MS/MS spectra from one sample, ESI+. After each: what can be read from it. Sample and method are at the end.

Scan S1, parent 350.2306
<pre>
350.2306 (1000) [precursor]
247.1673 (105) [C14H24NaO2+ (loss of C4H9NO2)]
62.0608 (103) [C2H8NO+]
332.2214 (41) [C18H31NNaO3+ (loss of H2O)]
99.0807 (31) [C6H11O+]
159.1169 (21) [C12H15+ (loss of C6H18NNaO4)]
81.0706 (19) [C6H9+]
157.1016 (19) [C12H13+ (loss of C6H20NNaO4)]
91.0547 (16) [C7H7+]
119.0860 (15) [C9H11+]
83.0496 (14) [C5H7O+]
123.0807 (14) [C8H11O+]
117.0698 (13) [C9H9+]
131.0858 (13) [C10H11+]
199.1143 (12)
143.0853 (12) [C11H11+]
147.0805 (11) [C10H11O+]
121.1015 (11) [C9H13+]
181.1037 (10)
69.0704 (10) [C5H9+]
57.0342 (8) [C3H5O+]
70.9397 (8)
</pre>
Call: Tentatively the lipid NAE 16:2;O2 (C18H33NO4, [M+Na]+). This ion alone may not settle the call. Retention time: 11.1 min.

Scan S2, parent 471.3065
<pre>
102.0918 (1000) [C5H12NO+]
123.1171 (176) [C9H15+]
471.3063 (100) [precursor]
62.0608 (45) [C2H8NO+]
128.1075 (44) [C7H14NO+]
184.1697 (34)
81.0705 (23)
302.1963 (21)
</pre>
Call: Best ion formula, uncertain: C24H43N2O7+. Retention time: 11.2 min.

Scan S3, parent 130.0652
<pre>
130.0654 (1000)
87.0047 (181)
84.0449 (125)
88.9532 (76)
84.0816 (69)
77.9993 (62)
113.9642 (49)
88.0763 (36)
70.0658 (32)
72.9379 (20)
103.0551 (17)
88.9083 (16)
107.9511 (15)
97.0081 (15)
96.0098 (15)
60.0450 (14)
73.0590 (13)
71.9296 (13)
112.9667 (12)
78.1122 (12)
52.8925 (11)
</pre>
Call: Best ion formula, uncertain: C9H8N+. The call may need more than this one scan. Retention time: 11.2 min.

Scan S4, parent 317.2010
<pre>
105.0703 (1000) [C8H9+]
317.2010 (488) [precursor]
299.0815 (196)
271.0867 (124)
243.0913 (67)
245.1068 (44)
</pre>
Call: Best ion formula, uncertain: C22H25N2+. Retention time: 11.2 min.

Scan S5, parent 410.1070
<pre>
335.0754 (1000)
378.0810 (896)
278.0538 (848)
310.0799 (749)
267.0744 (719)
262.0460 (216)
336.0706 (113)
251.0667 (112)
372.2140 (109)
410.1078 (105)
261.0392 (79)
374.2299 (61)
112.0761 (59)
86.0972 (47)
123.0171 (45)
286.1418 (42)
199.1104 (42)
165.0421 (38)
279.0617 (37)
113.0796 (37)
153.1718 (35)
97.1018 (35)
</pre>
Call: Mass differences fit C2H5NO2 to 335.0754. Fragments with one fitting formula: 112.0761 C6H10NO+. No confident formula. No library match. Retention time: 11.2 min.

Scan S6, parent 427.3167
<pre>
112.0761 (1000) [C6H10NO+]
189.1234 (942) [C8H17N2O3+]
172.0970 (656) [C8H14NO3+]
129.1024 (147) [C6H13N2O+]
70.0658 (131) [C4H8N+]
130.0868 (91) [C6H12NO2+]
154.0860 (71) [C8H12NO2+]
171.1125 (42) [C8H15N2O2+]
409.3061 (35)
350.2707 (27)
86.0969 (25)
84.0813 (21)
347.8125 (21)
231.2062 (20)
</pre>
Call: Best ion formula, uncertain: C23H43N2O5+. Retention time: 11.2 min.

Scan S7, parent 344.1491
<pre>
83.0498 (1000) [C5H7O+]
130.0654 (700) [C9H8N+]
226.0867 (550) [C14H12NO2+ (loss of C5H10O3)]
158.0603 (343) [C10H8NO+ (loss of C9H14O4)]
198.0911 (275)
55.0551 (263) [C4H7+]
244.0972 (174) [C14H14NO3+ (loss of C5H8O2)]
156.0812 (143) [C11H10N+ (loss of C8H12O5)]
184.0762 (130) [C12H10NO+ (loss of C7H12O4)]
85.0290 (109) [C4H5O2+]
127.0395 (107) [C6H7O3+]
208.0762 (97) [C14H10NO+ (loss of C5H12O4)]
168.0809 (82) [C12H10N+ (loss of C7H12O5)]
170.0972 (66) [C12H12N+ (loss of C7H10O5)]
62.0606 (57) [C2H8NO+]
144.0442 (55) [C9H6NO+]
86.0966 (52) [C5H12N+]
202.0851 (51)
92.0306 (50)
180.0804 (46)
170.0616 (44) [C11H8NO+ (loss of C8H14O4)]
97.0281 (43) [C5H5O2+]
</pre>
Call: Best ion formula, uncertain: C19H22NO5+. Retention time: 11.3 min.
Candidates for C19H23NO6 [M+H-H2O]+, with the chance of each: CC=C(C)C(=O)OCC1OC(n2ccc3ccccc32)C(O)C(O)C1O (30%) | other (70%)

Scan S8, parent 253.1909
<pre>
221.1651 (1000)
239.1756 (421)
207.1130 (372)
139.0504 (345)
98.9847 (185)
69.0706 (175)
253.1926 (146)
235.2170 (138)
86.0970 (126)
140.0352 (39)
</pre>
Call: Mass differences fit CH4O to 221.1651. Fragments with one fitting formula: 139.0504 C6H7N2O2+, 86.0970 C5H12N+, 69.0706 C5H9+. No confident formula. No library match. Retention time: 11.3 min.

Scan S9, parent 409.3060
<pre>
112.0761 (1000) [C6H10NO+]
189.1234 (560) [C8H17N2O3+]
172.0970 (402) [C8H14NO3+]
70.0657 (138) [C4H8N+]
129.1026 (99) [C6H13N2O+]
130.0865 (77) [C6H12NO2+]
154.0867 (56) [C8H12NO2+]
171.1132 (41) [C8H15N2O2+]
86.0971 (40)
373.2158 (39)
92.0365 (38)
290.1783 (28)
178.9958 (24)
120.8517 (23)
</pre>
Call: Best ion formula, uncertain: C23H41N2O4+. Retention time: 11.3 min.

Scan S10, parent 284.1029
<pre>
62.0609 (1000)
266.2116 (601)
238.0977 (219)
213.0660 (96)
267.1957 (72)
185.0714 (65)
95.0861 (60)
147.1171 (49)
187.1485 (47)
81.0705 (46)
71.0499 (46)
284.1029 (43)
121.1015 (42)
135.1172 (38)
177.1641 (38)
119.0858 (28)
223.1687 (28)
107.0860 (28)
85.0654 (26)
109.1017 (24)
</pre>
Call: Mass differences fit CH2O2 to 238.0977. Fragments with one fitting formula: 95.0861 C7H11+. No confident formula. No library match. Retention time: 11.3 min.

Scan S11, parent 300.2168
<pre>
240.1957 (1000)
189.1640 (407) [C14H21+ (loss of C2H9NO4)]
149.1326 (286) [C11H17+ (loss of C5H13NO4)]
109.1015 (279) [C8H13+ (loss of C8H17NO4)]
62.0608 (234) [C2H8NO+]
95.0861 (171) [C7H11+]
58.0660 (167) [C3H8N+]
76.0398 (155) [C2H6NO2+]
119.0858 (129) [C9H11+ (loss of C7H19NO4)]
81.0705 (122) [C6H9+]
107.0861 (95) [C8H11+ (loss of C8H19NO4)]
133.1013 (87) [C10H13+ (loss of C6H17NO4)]
86.0971 (78) [C5H12N+]
69.0707 (77) [C5H9+]
147.1171 (68) [C11H15+ (loss of C5H15NO4)]
258.2075 (65) [C14H28NO3+ (loss of C2H2O)]
207.1742 (62)
282.0533 (61)
158.1557 (61)
212.9974 (61)
284.0275 (61)
93.0704 (59) [C7H9+]
</pre>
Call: Ion formula C16H30NO4+; adduct and structure open. Retention time: 11.3 min.

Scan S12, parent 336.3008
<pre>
336.3011 (1000) [precursor]
223.2172 (164) [C14H27N2+ (loss of C6H11NO)]
114.0918 (56) [C6H12NO+]
318.2063 (42)
62.0607 (36) [C2H8NO+]
318.2464 (26)
86.0971 (20) [C5H12N+]
275.2119 (19)
72.0817 (18) [C4H10N+]
251.2477 (16)
243.9055 (12)
69.0702 (11) [C5H9+]
179.8002 (9)
182.8294 (8)
100.1052 (8)
57.9910 (8)
</pre>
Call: Ion C20H38N3O+, likely [M+H]+ of C20H37N3O; structure open. Retention time: 11.3 min.

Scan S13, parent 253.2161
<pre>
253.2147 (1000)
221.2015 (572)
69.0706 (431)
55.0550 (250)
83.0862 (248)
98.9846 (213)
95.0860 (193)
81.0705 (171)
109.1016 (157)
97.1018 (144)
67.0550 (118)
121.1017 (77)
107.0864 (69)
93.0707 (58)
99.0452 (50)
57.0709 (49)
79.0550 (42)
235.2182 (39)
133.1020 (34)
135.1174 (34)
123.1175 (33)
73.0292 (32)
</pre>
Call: Fragments with one fitting formula: 135.1174 C10H15+, 123.1175 C9H15+, 121.1017 C9H13+, 109.1016 C8H13+, 107.0864 C8H11+, 97.1018 C7H13+, 95.0860 C7H11+, 93.0707 C7H9+, 83.0862 C6H11+, 81.0705 C6H9+, 79.0550 C6H7+, 73.0292 C3H5O2+, 69.0706 C5H9+, 67.0550 C5H7+. No confident formula. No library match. Retention time: 11.4 min.

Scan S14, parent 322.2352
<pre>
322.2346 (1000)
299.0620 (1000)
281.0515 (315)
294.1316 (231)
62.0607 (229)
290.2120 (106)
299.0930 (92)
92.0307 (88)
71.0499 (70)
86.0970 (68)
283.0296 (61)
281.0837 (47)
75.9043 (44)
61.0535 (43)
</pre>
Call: Fragments with one fitting formula: 86.0970 C5H12N+, 71.0499 C4H7O+, 62.0607 C2H8NO+. No confident formula. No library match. Retention time: 11.4 min.

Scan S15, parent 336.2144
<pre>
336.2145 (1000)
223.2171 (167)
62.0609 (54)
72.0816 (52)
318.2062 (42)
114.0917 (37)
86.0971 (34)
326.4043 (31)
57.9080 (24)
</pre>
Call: Ion formula C17H31NNaO4+; adduct and structure open. This ion alone may not settle the call. Retention time: 11.4 min.

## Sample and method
Sample origin: Caenorhabditis elegans
Acquired on: Q Exactive HF
Genotype: glo-1 null mutant
Method: MS2 acquisition: top5
Material: spent medium (exo-metabolome)
Project: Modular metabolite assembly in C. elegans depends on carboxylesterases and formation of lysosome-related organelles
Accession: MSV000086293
